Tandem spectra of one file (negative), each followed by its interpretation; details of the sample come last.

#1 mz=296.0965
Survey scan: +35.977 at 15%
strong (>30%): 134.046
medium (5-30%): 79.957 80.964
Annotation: Formula candidates: C14H18NO4S- 0.17. Mass differences fit C6H10O5 to 134.046. RT = 99 s

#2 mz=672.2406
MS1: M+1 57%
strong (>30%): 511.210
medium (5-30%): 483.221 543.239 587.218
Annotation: Formula candidates: C37H38NO11- 0.21; C41H38NO6S- 0.10. RT = 98 s

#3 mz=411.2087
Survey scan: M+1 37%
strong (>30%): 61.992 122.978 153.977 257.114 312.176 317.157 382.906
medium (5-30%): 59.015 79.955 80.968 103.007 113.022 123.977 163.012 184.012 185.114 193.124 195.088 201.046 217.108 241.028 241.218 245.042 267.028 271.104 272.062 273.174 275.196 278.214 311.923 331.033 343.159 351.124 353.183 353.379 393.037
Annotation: Low-mass fragments fit 59.015 C2H3O2-. RT = 96 s

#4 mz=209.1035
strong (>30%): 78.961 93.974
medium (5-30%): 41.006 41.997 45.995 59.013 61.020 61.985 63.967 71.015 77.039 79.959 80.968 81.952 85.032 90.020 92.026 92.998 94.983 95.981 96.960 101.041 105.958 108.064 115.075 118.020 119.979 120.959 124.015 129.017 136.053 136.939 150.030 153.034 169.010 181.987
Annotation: Unknown. RT = 98 s

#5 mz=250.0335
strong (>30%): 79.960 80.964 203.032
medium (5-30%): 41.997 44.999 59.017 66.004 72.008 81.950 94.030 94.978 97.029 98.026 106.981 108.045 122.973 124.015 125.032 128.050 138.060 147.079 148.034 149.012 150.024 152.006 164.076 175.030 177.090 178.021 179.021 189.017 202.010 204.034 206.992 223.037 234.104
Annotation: Low-mass fragments fit 98.026 C4H4NO2-. The spectrum may be mixed. RT = 99 s

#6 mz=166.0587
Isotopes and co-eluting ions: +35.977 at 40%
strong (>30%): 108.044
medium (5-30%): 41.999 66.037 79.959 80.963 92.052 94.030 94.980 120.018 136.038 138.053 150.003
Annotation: Low-mass fragments fit 92.052 C6H6N-. RT = 99 s

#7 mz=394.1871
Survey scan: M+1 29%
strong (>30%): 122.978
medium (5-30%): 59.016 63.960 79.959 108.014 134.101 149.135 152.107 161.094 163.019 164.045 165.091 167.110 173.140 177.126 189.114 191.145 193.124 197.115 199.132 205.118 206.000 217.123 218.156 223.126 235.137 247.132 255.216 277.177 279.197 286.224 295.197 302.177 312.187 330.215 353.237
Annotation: Mass differences fit C6H8O6 to 218.156. Low-mass fragments fit 149.135 C11H17-, 59.016 C2H3O2-. RT = 95 s

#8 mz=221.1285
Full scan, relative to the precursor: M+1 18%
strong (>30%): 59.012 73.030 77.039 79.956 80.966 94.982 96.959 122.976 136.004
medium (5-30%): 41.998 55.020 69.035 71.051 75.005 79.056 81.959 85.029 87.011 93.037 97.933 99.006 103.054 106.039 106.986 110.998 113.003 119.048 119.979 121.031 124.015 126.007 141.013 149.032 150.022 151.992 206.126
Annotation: Low-mass fragments fit 79.056 C6H7-, 73.030 C3H5O2-, 55.020 C3H3O-. RT = 94 s

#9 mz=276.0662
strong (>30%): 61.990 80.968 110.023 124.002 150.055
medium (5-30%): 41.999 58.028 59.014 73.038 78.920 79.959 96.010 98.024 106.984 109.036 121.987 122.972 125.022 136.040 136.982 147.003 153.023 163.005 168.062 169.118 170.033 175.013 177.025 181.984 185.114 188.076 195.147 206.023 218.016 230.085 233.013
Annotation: Low-mass fragments fit 96.010 C4H2NO2-, 59.014 C2H3O2-. RT = 94 s

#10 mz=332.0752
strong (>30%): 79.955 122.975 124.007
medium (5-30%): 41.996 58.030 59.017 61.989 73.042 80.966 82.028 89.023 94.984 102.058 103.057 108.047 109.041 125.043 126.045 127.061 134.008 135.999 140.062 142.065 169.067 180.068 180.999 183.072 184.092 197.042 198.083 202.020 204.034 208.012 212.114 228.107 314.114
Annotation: Low-mass fragments fit 102.058 C4H8NO2-, 73.042 C2H5N2O-, 58.030 C2H4NO-. RT = 99 s

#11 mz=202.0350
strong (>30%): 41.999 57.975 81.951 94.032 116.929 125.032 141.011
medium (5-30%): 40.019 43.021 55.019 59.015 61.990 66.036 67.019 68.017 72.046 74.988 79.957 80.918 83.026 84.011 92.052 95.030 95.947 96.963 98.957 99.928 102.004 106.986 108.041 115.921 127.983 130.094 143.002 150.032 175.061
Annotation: Low-mass fragments fit 83.026 C3H3N2O-, 72.046 C3H6NO-, 66.036 C4H4N-, 59.015 C2H3O2-, 55.019 C3H3O-, 40.019 C2H2N-. RT = 99 s

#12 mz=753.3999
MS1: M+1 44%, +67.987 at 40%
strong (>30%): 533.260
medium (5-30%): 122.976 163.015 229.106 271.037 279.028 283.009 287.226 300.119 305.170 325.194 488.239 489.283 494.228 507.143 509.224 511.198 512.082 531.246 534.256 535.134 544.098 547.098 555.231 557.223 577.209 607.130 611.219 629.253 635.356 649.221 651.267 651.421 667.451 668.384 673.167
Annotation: Not annotated. RT = 95 s

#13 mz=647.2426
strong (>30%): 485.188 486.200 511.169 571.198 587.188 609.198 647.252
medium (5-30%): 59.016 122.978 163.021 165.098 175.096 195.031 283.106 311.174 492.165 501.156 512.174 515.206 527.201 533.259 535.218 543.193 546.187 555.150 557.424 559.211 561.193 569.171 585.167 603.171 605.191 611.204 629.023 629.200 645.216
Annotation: Mass differences fit C5H8O4 to 515.206. Low-mass fragments fit 59.016 C2H3O2-. RT = 97 s

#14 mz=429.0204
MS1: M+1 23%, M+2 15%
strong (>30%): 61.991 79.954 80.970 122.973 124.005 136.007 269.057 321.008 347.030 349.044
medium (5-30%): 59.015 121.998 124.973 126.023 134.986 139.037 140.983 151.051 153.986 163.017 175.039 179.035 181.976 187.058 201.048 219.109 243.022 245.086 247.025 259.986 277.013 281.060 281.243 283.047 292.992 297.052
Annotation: Formula candidates: C10H15N4O11P2- 0.29. Low-mass fragments fit 59.015 C2H3O2-. RT = 96 s

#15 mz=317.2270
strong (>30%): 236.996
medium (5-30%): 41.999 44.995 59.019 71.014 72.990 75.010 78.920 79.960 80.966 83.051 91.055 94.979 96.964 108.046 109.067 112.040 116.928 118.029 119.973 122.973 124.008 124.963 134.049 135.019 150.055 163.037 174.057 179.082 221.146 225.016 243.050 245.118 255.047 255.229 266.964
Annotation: Low-mass fragments fit 75.010 C2H3O3-, 71.014 C3H3O2-. RT = 98 s

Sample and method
Organism: Haliotis discus hannai
Acquired on: ABI Sciex 5600 TripleTOF
Preparation in this study: Hepatopancreas of three pooled abalones ground in liquid nitrogen, extracted with methanol:acetonitrile:water 2:2:1, dried and reconstituted; HILIC UHPLC (BEH Amide) on TripleTOF 6600, positive and negative mode.
Acclimation: 30 °C for 62 days
Method: negative ion mode, HILIC
Treatment: 31 °C acute heat for 3 hours
Material: hepatopancreas
Run details: chromatography: HILIC; Acquity UPLC BEH Amide (100 x 2.1mm, 1.7µm)
Title: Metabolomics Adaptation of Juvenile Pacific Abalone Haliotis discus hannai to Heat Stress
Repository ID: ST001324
